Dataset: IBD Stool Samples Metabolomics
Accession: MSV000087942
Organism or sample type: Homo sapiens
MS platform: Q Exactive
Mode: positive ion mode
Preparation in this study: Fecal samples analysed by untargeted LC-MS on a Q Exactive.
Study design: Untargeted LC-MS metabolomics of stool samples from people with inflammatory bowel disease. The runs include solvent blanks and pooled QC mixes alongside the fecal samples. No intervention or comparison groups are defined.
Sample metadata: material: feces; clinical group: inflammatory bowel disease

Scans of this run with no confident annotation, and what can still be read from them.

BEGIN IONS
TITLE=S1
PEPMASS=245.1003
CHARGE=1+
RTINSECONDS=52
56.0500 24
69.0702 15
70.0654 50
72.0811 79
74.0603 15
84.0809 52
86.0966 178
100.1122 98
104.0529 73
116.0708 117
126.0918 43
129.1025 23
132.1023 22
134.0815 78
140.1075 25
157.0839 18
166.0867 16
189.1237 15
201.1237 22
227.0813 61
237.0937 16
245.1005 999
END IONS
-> Small ions: 166.0867 C9H12NO2+, 140.1075 C8H14NO+, 134.0815 C5H12NO3+, 129.1025 C6H13N2O+, 126.0918 C7H12NO+, 116.0708 C5H10NO2+, 86.0966 C5H12N+, 84.0809 C5H10N+, 74.0603 C3H8NO+, 72.0811 C4H10N+, 70.0654 C4H8N+, 69.0702 C5H9+, 56.0500 C3H6N+. Often a marker: 86.0966 (leucine or isoleucine immonium), 84.0809 (lysine or pipecolate immonium), 70.0654 (proline immonium); isomers are possible.

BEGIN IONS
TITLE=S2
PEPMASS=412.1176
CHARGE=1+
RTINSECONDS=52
95.0604 208 C5H7N2+
99.0442 103 C5H7O2+
106.0654 114 C7H8N+
108.0446 133 C6H6NO+
130.0655 109 C9H8N+
157.0067 221 C5H5N2O2S+
166.0865 135 C9H12NO2+
176.0711 223 C10H10NO2+
192.1021 116 C11H14NO2+
193.0739 550 C10H11NO3+•
194.0822 461 C10H12NO3+
225.0633 849 C10H11NO5+•
238.1074 484 C12H16NO4+
254.1028 148 C12H16NO5+
256.1181 791 C12H18NO5+
257.1217 115
270.0974 999 C12H16NO6+
271.1006 113
286.0916 119
318.0644 760 C12H16NO7S+ (C5H6N2 lost)
336.0749 131
412.1173 214 C17H22N3O7S+ (precursor)
END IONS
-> Ion formula probably C17H22N3O7S+. A better scan would help confirm this. Estimated probability 0.71.
Ranked candidates for C17H21N3O7S [M+H]+: O=S(=O)(Nc1ccccn1)c1ccc(NC2OC(CO)C(O)C(O)C2O)cc1 (0.47); none of these (0.53)

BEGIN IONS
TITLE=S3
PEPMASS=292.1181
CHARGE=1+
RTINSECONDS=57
70.0655 999 C4H8N+
83.0606 123
84.0446 132 C4H6NO+
86.0966 189 C5H12N+
87.0442 158 C4H7O2+
104.0530 79
112.0872 510
120.0811 321 C8H10N+
160.0758 214 C10H10NO+
166.0866 168 C9H12NO2+
172.0760 423 C11H10NO+
188.0710 682 C11H10NO2+
189.0739 71
190.0867 128 C11H12NO2+
200.0713 674 C12H10NO2+ (C3H8O3 lost)
201.0746 125
206.0819 97 C11H12NO3+ (C4H6O2 lost)
218.0814 446 C12H12NO3+ (C3H6O2 lost)
231.1133 163
276.1343 180
277.1186 165
292.1180 844 C15H18NO5+ (precursor)
END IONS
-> Ion formula probably C15H18NO5+. A better scan would help confirm this. Estimated probability 0.74.

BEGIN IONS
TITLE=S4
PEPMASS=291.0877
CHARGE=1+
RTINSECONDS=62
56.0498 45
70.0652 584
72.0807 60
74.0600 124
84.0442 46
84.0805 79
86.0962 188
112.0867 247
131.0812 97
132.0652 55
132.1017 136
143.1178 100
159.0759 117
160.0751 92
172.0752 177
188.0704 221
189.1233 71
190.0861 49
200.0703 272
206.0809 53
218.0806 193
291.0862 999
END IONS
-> Tentative formulas, best first: C16H11N4O2+ (67% of fragment height). Small ions: 112.0867 C5H10N3+, 86.0962 C5H12N+, 84.0805 C5H10N+, 84.0442 C4H6NO+, 74.0600 C3H8NO+, 72.0807 C4H10N+, 70.0652 C4H8N+, 56.0498 C3H6N+. Often a marker: 86.0962 (leucine or isoleucine immonium), 70.0652 (proline immonium); isomers are possible.

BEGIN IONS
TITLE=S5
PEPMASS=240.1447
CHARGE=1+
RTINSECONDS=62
55.0546 87 C4H7+
59.0494 672 C3H7O+
61.0287 130 C2H5O2+
70.0653 164 C4H8N+
73.0649 126 C4H9O+
83.0491 197 C5H7O+
84.0808 112 C5H10N+
87.0440 116 C4H7O2+
89.0594 80 C4H9O2+
101.0595 906 C5H9O2+
117.0908 79 C6H13O2+
135.1170 86
138.0913 314 C8H12NO+
147.0649 999 C6H11O4+ (C3H11NO2 lost)
159.1011 91 C8H15O3+ (CH7NO3 lost)
162.0913 97
163.0752 87
177.1123 92 C8H17O4+ (CH5NO2 lost)
180.1019 88
222.1231 211
223.1172 139 C9H19O6+ (NH3 lost)
223.1431 261
END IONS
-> Ion formula probably C9H22NO6+. Estimated probability 0.88.

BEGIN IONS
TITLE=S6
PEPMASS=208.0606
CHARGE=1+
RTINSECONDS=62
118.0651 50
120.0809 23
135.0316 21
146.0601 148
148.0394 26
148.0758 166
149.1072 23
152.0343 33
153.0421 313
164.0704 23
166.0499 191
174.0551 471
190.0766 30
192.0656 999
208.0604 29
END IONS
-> Ion formula probably C10H10NO4+.

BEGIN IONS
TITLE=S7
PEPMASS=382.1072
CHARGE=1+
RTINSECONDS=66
72.0812 107 C4H10N+
84.0810 125 C5H10N+
86.0966 76 C5H12N+
95.0606 100 C5H7N2+
101.0712 140 C4H9N2O+
108.0446 379 C6H6NO+
116.0709 78 C5H10NO2+
120.0811 318 C8H10N+
124.0398 187 C6H6NO2+
128.0710 116 C6H10NO2+
129.1029 85 C6H13N2O+
136.0763 137 C8H10NO+
156.0114 133 C6H6NO2S+
173.1289 994
174.1322 99
182.0817 81 C9H12NO3+
201.1239 267
224.0922 209 C11H14NO4+
235.1080 180 C12H15N2O3+
250.0648 89 C11H12N3O2S+
288.0540 276 C11H14NO6S+ (C5H6N2 lost)
382.1068 999 C16H20N3O6S+ (precursor)
END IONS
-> Ion formula probably C16H20N3O6S+. Estimated probability 0.59.

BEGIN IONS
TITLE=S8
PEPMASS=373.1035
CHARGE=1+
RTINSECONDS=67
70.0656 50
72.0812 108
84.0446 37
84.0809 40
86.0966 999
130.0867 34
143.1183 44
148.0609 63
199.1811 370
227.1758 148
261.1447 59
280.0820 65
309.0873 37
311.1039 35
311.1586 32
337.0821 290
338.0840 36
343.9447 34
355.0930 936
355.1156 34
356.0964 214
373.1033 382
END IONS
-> Losses from the precursor: H2O to 355.0930, 2 H2O to 337.0821. Small ions: 148.0609 C5H10NO4+, 86.0966 C5H12N+, 72.0812 C4H10N+, 70.0656 C4H8N+. Often a marker: 86.0966 (leucine or isoleucine immonium); isomers are possible.

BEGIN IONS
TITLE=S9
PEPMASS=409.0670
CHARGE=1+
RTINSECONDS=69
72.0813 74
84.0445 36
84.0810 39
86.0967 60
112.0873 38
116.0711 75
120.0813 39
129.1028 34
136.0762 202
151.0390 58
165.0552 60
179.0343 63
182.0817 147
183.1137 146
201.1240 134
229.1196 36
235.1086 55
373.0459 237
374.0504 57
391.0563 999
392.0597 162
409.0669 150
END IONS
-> Losses from the precursor: H2O to 391.0563, 2 H2O to 373.0459. Small ions: 136.0762 C8H10NO+, 116.0711 C5H10NO2+, 86.0967 C5H12N+, 72.0813 C4H10N+. Often a marker: 136.0762 (tyrosine immonium); isomers are possible.

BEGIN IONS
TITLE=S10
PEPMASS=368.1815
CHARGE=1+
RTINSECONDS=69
60.0450 66 C2H6NO+
70.0655 90 C4H8N+
72.0811 196 C4H10N+
84.0810 109 C5H10N+
87.0556 130 C3H7N2O+
110.0715 65 C5H8N3+
114.0917 90 C6H12NO+
120.0811 151 C8H10N+
136.0762 125 C8H10NO+
159.1131 999 C7H15N2O2+
165.0551 112 C9H9O3+
166.0865 81 C9H12NO2+
166.1169 46
174.0558 55 C10H8NO2+
175.2094 47
182.0820 121 C9H12NO3+
187.1083 252 C8H15N2O3+
188.0710 63 C11H10NO2+
230.0821 60
263.0779 49
325.0909 49
327.1884 45
END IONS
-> [M+H]+ of C17H25N3O6; a weak lead is Ser-Val-Tyr, CC(C)C(NC(=O)C(N)CO)C(=O)NC(Cc1ccc(O)cc1)C(=O)O or something close to it. Estimated probability 0.52.
Ranked candidates for C17H25N3O6 [M+H]+: Ser-Val-Tyr, CC(C)C(NC(=O)C(N)CO)C(=O)NC(Cc1ccc(O)cc1)C(=O)O (0.32); Val-Ser-Tyr, CC(C)C(N)C(=O)NC(CO)C(=O)NC(Cc1ccc(O)cc1)C(=O)O (0.09); none of these (0.59)

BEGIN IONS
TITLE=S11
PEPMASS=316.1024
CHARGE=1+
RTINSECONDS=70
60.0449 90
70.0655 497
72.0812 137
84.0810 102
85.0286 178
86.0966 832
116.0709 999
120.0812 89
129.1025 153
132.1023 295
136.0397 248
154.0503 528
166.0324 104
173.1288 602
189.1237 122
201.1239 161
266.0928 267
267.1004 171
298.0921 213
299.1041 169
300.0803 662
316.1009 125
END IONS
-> Losses from the precursor: H2O to 298.0921, C6H10O5 to 154.0503, C6H12O6 to 136.0397. Small ions: 154.0503 C7H8NO3+, 132.1023 C6H14NO2+, 129.1025 C6H13N2O+, 120.0812 C8H10N+, 116.0709 C5H10NO2+, 86.0966 C5H12N+, 85.0286 C4H5O2+, 84.0810 C5H10N+, 72.0812 C4H10N+, 70.0655 C4H8N+, 60.0449 C2H6NO+. Often a marker: 86.0966 (leucine or isoleucine immonium), 70.0655 (proline immonium); isomers are possible.

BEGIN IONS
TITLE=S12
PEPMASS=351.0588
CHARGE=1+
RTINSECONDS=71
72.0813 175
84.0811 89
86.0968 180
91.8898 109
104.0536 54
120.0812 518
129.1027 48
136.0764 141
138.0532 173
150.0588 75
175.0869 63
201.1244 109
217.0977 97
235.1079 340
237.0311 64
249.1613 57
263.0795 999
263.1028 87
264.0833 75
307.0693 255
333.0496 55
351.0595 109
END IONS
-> The ion is C16H12N2NaO6+. Another ion of the same compound would help confirm this.

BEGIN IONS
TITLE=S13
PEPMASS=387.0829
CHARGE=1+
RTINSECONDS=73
62.0581 29
70.0655 43 C4H8N+
84.0782 41
86.0966 114
91.8891 56
129.1034 33
209.0921 41
328.7064 38
333.0505 60
351.0609 211 C18H11N2O6+ (2 H2O lost)
352.0641 50
369.0721 999 C18H13N2O7+ (H2O lost)
370.0755 221
387.0823 317 C18H15N2O8+ (precursor)
END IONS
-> Likely formula C18H14N2O8 ([M+H]+, ion C18H15N2O8+). Estimated probability 0.77.

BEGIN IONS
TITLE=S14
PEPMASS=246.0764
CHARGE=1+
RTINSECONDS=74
72.0811 23
84.0444 19 C4H6NO+
84.0809 25
86.0966 35
104.1070 19
114.0661 29
120.0812 37
124.0874 34
127.0395 21 C6H7O3+
151.0994 32
175.1191 18
184.0762 26 C12H10NO+ (CH2O3 lost)
193.1229 28
200.0704 22 C12H10NO2+ (CH2O2 lost)
209.8045 20
210.0545 22 C13H8NO2+ (2 H2O lost)
224.9276 85
228.0657 472 C13H10NO3+ (H2O lost)
228.1021 53
229.0692 77
243.1619 20
246.0763 999 C13H12NO4+ (precursor)
END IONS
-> Ion formula probably C13H12NO4+. Estimated probability 0.58.

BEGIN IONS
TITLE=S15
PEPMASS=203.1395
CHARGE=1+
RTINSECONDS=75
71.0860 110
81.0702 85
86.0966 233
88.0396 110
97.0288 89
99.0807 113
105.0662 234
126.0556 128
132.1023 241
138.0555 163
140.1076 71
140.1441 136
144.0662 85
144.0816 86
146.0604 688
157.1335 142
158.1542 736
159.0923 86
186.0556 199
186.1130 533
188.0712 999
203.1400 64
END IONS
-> Ion formula probably C9H19N2O3+. Much of the strong signal is not assigned to this ion.

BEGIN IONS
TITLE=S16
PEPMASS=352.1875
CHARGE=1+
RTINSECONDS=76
70.0654 48 C4H8N+
72.0811 701 C4H10N+
74.0603 38
84.0810 51 C5H10N+
86.0965 77 C5H12N+
98.0597 35
116.0709 136 C5H10NO2+
120.0811 315 C8H10N+
136.0762 375 C8H10NO+
138.0530 87
143.0816 78 C6H11N2O2+
143.1182 999 C7H15N2O+
144.1216 86
161.0920 88 C6H13N2O3+
165.0546 97 C9H9O3+
166.0865 87 C9H12NO2+
166.9621 37
171.1129 292 C8H15N2O2+
182.0816 184 C9H12NO3+
189.0875 92 C7H13N2O4+
235.1075 115 C12H15N2O3+
336.1569 38
END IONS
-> [M+H]+ of C17H25N3O5; a weak lead is Ala-Val-Tyr, CC(N)C(=O)NC(C(=O)NC(Cc1ccc(O)cc1)C(=O)O)C(C)C or something close to it. Estimated probability 0.51.
Ranked candidates for C17H25N3O5 [M+H]+: Ala-Val-Tyr, CC(N)C(=O)NC(C(=O)NC(Cc1ccc(O)cc1)C(=O)O)C(C)C (0.51); Val-Ala-Tyr, CC(NC(=O)C(N)C(C)C)C(=O)NC(Cc1ccc(O)cc1)C(=O)O (0.10); Gly-Leu-Tyr, CC(C)CC(NC(=O)CN)C(=O)NC(Cc1ccc(O)cc1)C(=O)O (0.08); none of these (0.31)

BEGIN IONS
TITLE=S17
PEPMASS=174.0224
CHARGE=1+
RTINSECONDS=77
69.0339 110 C4H5O+
71.0495 218 C4H7O+
86.0061 999 C3H4NS+ (C3H4O3 lost)
86.0602 787 C4H8NO+ (C2O2S lost)
100.1122 194
104.0708 259
106.9922 127
114.0916 205
122.0198 101
125.0029 240
128.0168 917 C5H6NOS+ (CH2O2 lost)
128.0710 117
128.1438 129
131.9302 122
132.0118 422 C4H6NO2S+ (C2H2O lost)
133.9272 133
146.0604 545
149.9406 134
151.9377 204
156.1020 464
156.1388 106
174.0223 513 C6H8NO3S+ (precursor)
END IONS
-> Likely formula C6H7NO3S ([M+H]+, ion C6H8NO3S+). Estimated probability 0.80.

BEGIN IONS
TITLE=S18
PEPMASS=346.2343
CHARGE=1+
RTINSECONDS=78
57.9807 35
70.0655 77 C4H8N+
72.0811 618 C4H10N+
73.0844 41
84.0446 118 C4H6NO+
86.0966 999 C5H12N+
102.0552 90 C4H8NO2+
114.9432 42
118.0865 57 C5H12NO2+
121.9269 42
129.0278 43
136.0764 86 C8H10NO+
149.0240 50 C8H5O3+
150.0707 49
152.0712 65 C8H10NO2+
199.1810 339 C11H23N2O+
201.1240 247 C9H17N2O3+
227.1759 158 C12H23N2O2+
229.1187 275 C10H17N2O4+
270.7711 51
284.1373 51
329.0797 44
END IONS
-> [M+H]+ of C16H31N3O5; a weak lead is Leu-Thr-Ile, CCC(C)C(NC(=O)C(NC(=O)C(N)CC(C)C)C(C)O)C(=O)O or something close to it. Class: Polypeptides. Estimated probability 0.51.

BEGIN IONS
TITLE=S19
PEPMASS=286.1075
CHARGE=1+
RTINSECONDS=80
70.0654 20 C4H8N+
86.0965 30
91.8901 13
116.0709 19
127.0869 25
165.0912 10
198.0223 13
208.8832 12
226.8931 10
240.0760 18
264.8726 17
268.0721 286
268.0968 486 C16H14NO3+ (H2O lost)
269.0757 43
269.1006 85
286.1074 999 C16H16NO4+ (precursor)
END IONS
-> Likely formula C16H15NO4 ([M+H]+, ion C16H16NO4+). Estimated probability 0.87.
Ranked candidates for C16H15NO4 [M+H]+: Coumarin 343, O=C(O)c1cc2cc3c4c(c2oc1=O)CCCN4CCC3 (0.44); O=C1C=CC2(O)C3Cc4ccc(O)c5c4C2(CCN3)C1O5 (0.03); none of these (0.53)

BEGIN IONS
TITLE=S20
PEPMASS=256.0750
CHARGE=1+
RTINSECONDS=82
57.0704 33
59.0609 122 C2H7N2+
65.0390 52 C5H5+
69.0702 37
84.0811 29
89.0598 41 C4H9O2+
95.0856 32
106.8700 23
108.0446 162 C6H6NO+
112.0760 31
123.0808 25
134.0603 324 C8H8NO+
135.0639 28
150.0550 40 C8H8NO2+
156.0115 40
162.0661 50 C8H8N3O+ (C2H6O2S lost)
179.1067 26
198.0225 999 C8H8NO3S+ (C2H6N2 lost)
199.0261 70
199.0475 24
239.0918 31
256.0751 167 C10H14N3O3S+ (precursor)
END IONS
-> Ion formula probably C10H14N3O3S+. Estimated probability 0.59.

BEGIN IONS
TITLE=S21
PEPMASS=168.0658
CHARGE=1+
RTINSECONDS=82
79.0545 58 C6H7+ (C2H3NO3 lost)
81.0700 54 C6H9+ (C2HNO3 lost)
84.9599 742
95.0855 68
98.0602 68 C5H8NO+ (C3H2O2 lost)
102.9704 143
109.0650 169 C7H9O+ (CHNO2 lost)
110.0603 59 C6H8NO+ (C2H2O2 lost)
111.0442 97 C6H7O2+ (C2H3NO lost)
122.0602 76 C7H8NO+ (CH2O2 lost)
123.0807 85
124.1124 75
125.0714 81
125.1076 58
126.0553 210 C6H8NO2+ (C2H2O lost)
128.0195 171
146.0303 112
150.0553 999 C8H8NO2+ (H2O lost)
151.0584 54
152.0345 576 C7H6NO3+ (CH4 lost)
152.0708 66
168.0658 721 C8H10NO3+ (precursor)
END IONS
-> Likely formula C8H9NO3 ([M+H]+, ion C8H10NO3+). Estimated probability 0.88.

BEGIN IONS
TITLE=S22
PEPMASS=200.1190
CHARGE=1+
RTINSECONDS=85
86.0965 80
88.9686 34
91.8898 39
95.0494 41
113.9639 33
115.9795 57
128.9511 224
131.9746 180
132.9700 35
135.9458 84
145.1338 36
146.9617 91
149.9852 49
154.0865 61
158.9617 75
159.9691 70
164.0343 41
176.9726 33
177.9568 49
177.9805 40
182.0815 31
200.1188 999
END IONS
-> Small ions: 86.0965 C5H12N+. Often a marker: 86.0965 (leucine or isoleucine immonium); isomers are possible.
